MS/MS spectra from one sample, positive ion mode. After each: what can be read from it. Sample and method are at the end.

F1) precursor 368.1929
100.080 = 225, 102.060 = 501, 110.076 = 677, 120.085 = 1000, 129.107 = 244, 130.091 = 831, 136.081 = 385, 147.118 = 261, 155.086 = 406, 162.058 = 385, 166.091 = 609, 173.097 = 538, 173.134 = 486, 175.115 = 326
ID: Low-mass fragments fit 173.134 C13H17+, 147.118 C11H15+. No formula scored well. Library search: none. Retention time: 2.8 min.

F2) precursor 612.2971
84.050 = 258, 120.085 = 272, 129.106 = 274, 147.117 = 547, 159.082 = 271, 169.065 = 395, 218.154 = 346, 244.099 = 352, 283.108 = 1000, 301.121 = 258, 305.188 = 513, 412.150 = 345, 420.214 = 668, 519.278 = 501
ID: Ranked ion formulas (unconfirmed): C30H47NO10P+, score 0.15. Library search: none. Retention time: 2.9 min.

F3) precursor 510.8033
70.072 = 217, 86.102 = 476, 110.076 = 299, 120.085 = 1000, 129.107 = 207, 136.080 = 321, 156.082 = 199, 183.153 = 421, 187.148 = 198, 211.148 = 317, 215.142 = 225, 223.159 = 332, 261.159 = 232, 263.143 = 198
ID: Low-mass fragments fit 156.082 C11H10N+. No formula scored well. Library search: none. Retention time: 3.6 min.

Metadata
Source: Mus musculus
Instrument: impact
This injection: method: LC-MS C18 positive ESI, maXis Impact; material: feces; treatment: uninfected control; extract: 50% methanol; latitude and longitude as deposited: 32.84 N, 117.26 W; health: healthy; time: day 49 post-infection; infection phase: post
